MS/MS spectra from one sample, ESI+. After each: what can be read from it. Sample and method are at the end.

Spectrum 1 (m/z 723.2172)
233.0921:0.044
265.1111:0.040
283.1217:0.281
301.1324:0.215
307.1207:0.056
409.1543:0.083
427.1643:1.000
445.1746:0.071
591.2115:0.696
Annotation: Tentative composition C33H39O18+. A better scan would help confirm this. Eluted at 4.0 min.

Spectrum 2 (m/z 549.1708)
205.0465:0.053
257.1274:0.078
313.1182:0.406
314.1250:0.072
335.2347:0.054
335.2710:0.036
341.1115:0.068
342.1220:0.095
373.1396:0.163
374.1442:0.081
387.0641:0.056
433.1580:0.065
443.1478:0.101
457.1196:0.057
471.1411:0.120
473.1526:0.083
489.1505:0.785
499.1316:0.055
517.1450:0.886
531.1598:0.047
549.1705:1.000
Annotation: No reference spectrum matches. No confident formula. Mass differences fit CH4O to 517.1450, C2H4O2 to 489.1505, C6H8O6 to 373.1396. Eluted at 4.2 min.

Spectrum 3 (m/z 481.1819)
85.0289:0.151 [C4H5O2+]
124.0759:0.046 [C7H10NO+]
126.0914:0.061 [C7H12NO+]
137.0601:0.051 [C8H9O2+]
272.1157:0.104 [C15H16N2O3+•]
273.1234:0.120 [C15H17N2O3+]
283.1086:0.045 [C16H15N2O3+]
301.1183:0.733 [C16H17N2O4+]
301.1525:0.049
319.0455:0.451 [C15H11O8+]
319.1289:1.000 [C16H19N2O5+]
335.0403:0.182 [C15H11O9+]
Annotation: Ion C22H29N2O10+, likely [M+H]+ of C22H28N2O10; structure open. A better scan would help confirm this. (p = 0.75). Eluted at 4.0 min.

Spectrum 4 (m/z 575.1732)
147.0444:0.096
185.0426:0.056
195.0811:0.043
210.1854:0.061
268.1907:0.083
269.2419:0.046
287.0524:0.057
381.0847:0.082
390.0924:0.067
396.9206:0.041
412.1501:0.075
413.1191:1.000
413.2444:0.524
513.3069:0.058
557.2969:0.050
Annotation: Tentative composition C26H32NaO13+. Eluted at 4.0 min.

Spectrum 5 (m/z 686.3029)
85.0289:0.154 [C4H5O2+]
104.0909:0.041
129.0550:0.053 [C6H9O3+]
137.0598:0.199 [C8H9O2+]
151.0752:0.145 [C9H11O2+]
163.0755:0.700 [C10H11O2+]
177.0910:1.000 [C11H13O2+]
221.1170:0.510 [C13H17O3+]
287.1285:0.192 [C17H19O4+]
313.1427:0.232 [C19H21O4+]
331.1537:0.739 [C19H23O5+]
343.1543:0.114 [C20H23O5+]
367.1535:0.068 [C22H23O5+]
632.3410:0.055
Annotation: [M+NH4]+ of C32H44O15; a weak lead is COc1cc(C2Oc3c(OC)cc(CCCOC4OC(CO)C(O)C(O)C4O)cc3C2COC2OC(C)C(O)C(O)C2O)ccc1O or something close to it. (p = 0.53). Eluted at 4.3 min.
Candidates for C32H44O15 [M+NH4]+, with the chance of each: COc1cc(C2Oc3c(OC)cc(CCCO)cc3C2COC2OC(COC3OC(C)C(O)C(O)C3O)C(O)C(O)C2O)ccc1O: 0.18 | COc1cc(C2Oc3c(OC)cc(CCCOC4OC(CO)C(O)C(O)C4O)cc3C2COC2OC(C)C(O)C(O)C2O)ccc1O: 0.14 | COc1cc(C2Oc3c(OC)cc(CCCO)cc3C2COC2OC(CO)C(O)C(O)C2O)ccc1OC1OC(C)C(O)C(O)C1O (in silico): 0.06 | something else: 0.62

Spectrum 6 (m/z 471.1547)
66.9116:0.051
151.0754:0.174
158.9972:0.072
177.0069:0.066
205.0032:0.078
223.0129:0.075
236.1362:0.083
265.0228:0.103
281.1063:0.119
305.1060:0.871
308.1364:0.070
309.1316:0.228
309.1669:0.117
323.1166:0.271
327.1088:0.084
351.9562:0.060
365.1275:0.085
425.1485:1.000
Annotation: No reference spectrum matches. Ranked ion formulas (unconfirmed): C19H27N4O8S+ 0.14. Mass differences fit CH2O2 to 425.1485. Eluted at 4.4 min.

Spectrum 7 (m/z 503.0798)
100.1123:0.011
137.0597:0.030 [C8H9O2+]
185.0423:0.156 [C6H10NaO5+]
191.1438:0.022
299.0608:0.018 [C9H15O11+]
340.0191:0.048 [C15H9NaO8+•]
341.0269:0.262 [C15H10NaO8+]
433.9962:0.011
503.0798:1.000 [C21H20NaO13+ precursor]
Annotation: [M+Na]+ of C21H20O13; a weak lead is Myricetin-3-O-galactoside, O=c1c(OC2OC(CO)C(O)C(O)C2O)c(-c2cc(O)c(O)c(O)c2)oc2cc(O)cc(O)c12 or something close to it. Likely class: Flavonoids. (p = 0.64). Eluted at 4.3 min.
Candidates for C21H20O13 [M+Na]+, with the chance of each: Myricetin-3-O-galactoside, O=c1c(OC2OC(CO)C(O)C(O)C2O)c(-c2cc(O)c(O)c(O)c2)oc2cc(O)cc(O)c12: 0.64 | something else: 0.36

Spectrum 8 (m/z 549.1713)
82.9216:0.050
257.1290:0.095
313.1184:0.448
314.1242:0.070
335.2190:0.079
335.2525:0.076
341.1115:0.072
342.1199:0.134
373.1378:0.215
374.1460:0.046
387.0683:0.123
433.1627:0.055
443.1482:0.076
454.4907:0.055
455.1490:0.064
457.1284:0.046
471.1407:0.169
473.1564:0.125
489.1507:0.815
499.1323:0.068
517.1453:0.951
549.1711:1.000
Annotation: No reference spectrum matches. No confident formula. Mass differences fit CH4O to 517.1453, C2H4O2 to 489.1507. Eluted at 4.3 min.

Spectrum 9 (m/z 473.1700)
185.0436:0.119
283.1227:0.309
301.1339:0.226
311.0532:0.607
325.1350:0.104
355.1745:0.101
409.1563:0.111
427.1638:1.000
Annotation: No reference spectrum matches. Ranked ion formulas (unconfirmed): C19H29N4O8S+ 0.11. Mass differences fit CH2O2 to 427.1638, CH2O2 + H2O to 409.1563. Eluted at 4.0 min.

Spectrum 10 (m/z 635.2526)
311.1464:1.000 [C14H24NaO6+]
473.1997:0.919 [C20H34NaO11+]
635.2520:0.372 [C26H44NaO16+ precursor]
Annotation: Tentative composition C26H44NaO16+. (p = 0.60). Eluted at 4.0 min.

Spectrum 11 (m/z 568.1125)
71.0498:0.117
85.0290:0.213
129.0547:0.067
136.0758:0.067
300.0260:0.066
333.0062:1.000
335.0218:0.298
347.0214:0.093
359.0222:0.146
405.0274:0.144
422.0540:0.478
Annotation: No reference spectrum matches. Ranked ion formulas (unconfirmed): C18H27NNaO18+ 0.28; C24H26NO13S+ 0.09. Mass differences fit C6H10O4 to 422.0540. Fragments with one fitting formula: 85.0290 C4H5O2+, 71.0498 C4H7O+. Eluted at 4.2 min.

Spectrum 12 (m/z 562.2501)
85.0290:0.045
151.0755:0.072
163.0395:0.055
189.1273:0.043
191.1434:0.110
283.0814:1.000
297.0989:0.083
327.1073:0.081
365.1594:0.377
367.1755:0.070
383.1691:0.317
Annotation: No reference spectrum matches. Ranked ion formulas (unconfirmed): C25H40NO13+ 0.89. If right, neutral C25H36O13, [M+NH4]+. Assuming C25H40NO13+: peaks explained: 383.1691 C19H27O8+, 367.1755 C19H27O7+, 365.1594 C19H25O7+, 327.1073 C15H19O8+, 297.0989 C14H17O7+, 283.0814 C13H15O7+, 191.1434 C13H19O+, 189.1273 C13H17O+, 163.0395 C9H7O3+, 151.0755 C9H11O2+, 85.0290 C4H5O2+. Eluted at 4.3 min.

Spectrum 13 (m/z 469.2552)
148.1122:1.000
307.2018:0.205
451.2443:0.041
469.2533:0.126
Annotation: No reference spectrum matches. Ranked ion formulas (unconfirmed): C23H37N2O8+ 0.62. Assuming C23H37N2O8+: fragment formulas: 451.2443 C23H35N2O7+, 307.2018 C17H27N2O3+, 148.1122 C10H14N+. Mass differences fit C6H10O5 to 307.2018. Eluted at 4.1 min.

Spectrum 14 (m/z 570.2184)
71.0497:0.045 [C4H7O+]
85.0291:0.165 [C4H5O2+]
127.0391:0.057 [C6H7O3+]
145.0493:0.097 [C6H9O4+]
163.0609:0.044 [C6H11O5+]
219.1018:0.218 [C13H15O3+]
229.0862:1.000 [C14H13O3+]
333.0060:0.087
334.0110:0.060
335.0042:0.235
337.0174:0.056
361.0208:0.045
407.0285:0.066
424.0570:0.133
Annotation: [M+NH4]+ of C26H32O13; a weak lead is OCC1OC(OCC2OC(Oc3cc(O)cc(C=Cc4ccc(O)cc4)c3)C(O)C(O)C2O)C(O)C(O)C1O or something close to it. (p = 0.51). Eluted at 4.2 min.

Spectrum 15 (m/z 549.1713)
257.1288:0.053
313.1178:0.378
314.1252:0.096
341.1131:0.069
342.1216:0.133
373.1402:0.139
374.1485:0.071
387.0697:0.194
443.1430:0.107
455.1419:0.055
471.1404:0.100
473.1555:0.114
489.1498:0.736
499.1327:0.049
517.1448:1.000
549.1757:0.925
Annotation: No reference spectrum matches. Ranked ion formulas (unconfirmed): C25H29N2O12+ 0.41. Mass differences fit CH4O to 517.1448, C2H4O2 to 489.1498, C6H8O6 to 373.1402. Eluted at 4.3 min.

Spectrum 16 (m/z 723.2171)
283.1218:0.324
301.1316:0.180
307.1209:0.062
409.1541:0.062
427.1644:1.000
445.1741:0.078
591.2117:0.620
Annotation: Tentative composition C33H39O18+. A better scan would help confirm this. Eluted at 4.0 min.

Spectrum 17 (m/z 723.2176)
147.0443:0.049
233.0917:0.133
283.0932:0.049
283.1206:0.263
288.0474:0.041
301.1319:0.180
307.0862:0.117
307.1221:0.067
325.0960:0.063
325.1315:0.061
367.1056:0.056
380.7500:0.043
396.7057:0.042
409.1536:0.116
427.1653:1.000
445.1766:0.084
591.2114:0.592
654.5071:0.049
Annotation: Tentative composition C33H39O18+. A better scan would help confirm this. Eluted at 4.0 min.

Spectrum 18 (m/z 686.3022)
71.0499:0.050 [C4H7O+]
85.0289:0.124 [C4H5O2+]
129.0550:0.066 [C6H9O3+]
137.0604:0.044 [C8H9O2+]
151.0754:0.065 [C9H11O2+]
163.0752:0.058 [C10H11O2+]
177.0912:0.044 [C11H13O2+]
203.1067:0.086 [C13H15O2+]
219.1016:1.000 [C13H15O3+]
221.1171:0.046 [C13H17O3+]
287.1279:0.123 [C17H19O4+]
313.1436:0.120 [C19H21O4+]
331.1537:0.463 [C19H23O5+]
343.1518:0.045
367.1525:0.043
Annotation: Ion C32H48NO15+, likely [M+NH4]+ of C32H44O15; structure open. (p = 0.97). Eluted at 4.3 min.
Candidates for C32H44O15 [M+NH4]+, with the chance of each: COc1cc(C2c3cc(O)c(OC)cc3CC(CO)C2COC2OC(COC3OC(C)C(O)C(O)C3O)C(O)C(O)C2O)ccc1O: 0.16 | COc1cc(C2Oc3c(OC)cc(CCCO)cc3C2COC2OC(COC3OC(C)C(O)C(O)C3O)C(O)C(O)C2O)ccc1O: 0.06 | COc1cc(C2c3cc(O)c(OC)cc3CC(COC3OC(COC4OC(C)C(O)C(O)C4O)C(O)C(O)C3O)C2CO)ccc1O: 0.04 | something else: 0.74

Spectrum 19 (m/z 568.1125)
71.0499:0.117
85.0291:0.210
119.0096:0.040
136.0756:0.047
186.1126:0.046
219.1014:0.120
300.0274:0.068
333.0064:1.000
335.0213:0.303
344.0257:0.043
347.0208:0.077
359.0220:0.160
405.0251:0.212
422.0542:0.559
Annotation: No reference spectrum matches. No confident formula. Mass differences fit C6H10O4 to 422.0542. Fragments with one fitting formula: 85.0291 C4H5O2+, 71.0499 C4H7O+. Eluted at 4.2 min.

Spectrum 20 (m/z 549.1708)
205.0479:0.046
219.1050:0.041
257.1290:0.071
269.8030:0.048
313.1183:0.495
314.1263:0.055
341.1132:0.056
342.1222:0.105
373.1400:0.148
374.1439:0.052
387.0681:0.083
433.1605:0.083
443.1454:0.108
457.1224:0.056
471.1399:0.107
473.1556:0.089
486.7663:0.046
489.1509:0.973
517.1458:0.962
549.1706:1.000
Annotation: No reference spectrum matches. Ranked ion formulas (unconfirmed): C25H29N2O12+ 0.25. Mass differences fit CH4O to 517.1458, C2H4O2 to 489.1509, C6H8O6 to 373.1400. Eluted at 4.2 min.

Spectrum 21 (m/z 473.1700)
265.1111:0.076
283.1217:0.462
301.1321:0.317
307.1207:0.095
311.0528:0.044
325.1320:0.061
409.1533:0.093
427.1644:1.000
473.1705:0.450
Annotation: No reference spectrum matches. Ranked ion formulas (unconfirmed): C19H29N4O8S+ 0.12. Mass differences fit CH2O2 to 427.1644. Eluted at 4.0 min.

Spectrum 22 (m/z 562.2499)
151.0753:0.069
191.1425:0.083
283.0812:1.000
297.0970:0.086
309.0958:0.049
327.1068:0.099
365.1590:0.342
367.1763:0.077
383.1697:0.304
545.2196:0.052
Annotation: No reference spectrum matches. Ranked ion formulas (unconfirmed): C25H40NO13+ 0.82; C26H44NO8S2+ 0.13. If right, neutral C25H36O13, [M+NH4]+. Assuming C25H40NO13+: fragments: 383.1697 C19H27O8+, 367.1763 C19H27O7+, 365.1590 C19H25O7+, 327.1068 C15H19O8+, 297.0970 C14H17O7+, 283.0812 C13H15O7+, 191.1425 C13H19O+, 151.0753 C9H11O2+. Eluted at 4.3 min.

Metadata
Source: Cercis canadensis
Instrument: Orbitrap Fusion
Setting: botanical garden, adult live plants
Study: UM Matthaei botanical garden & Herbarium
Tags: Plant peptides
Repository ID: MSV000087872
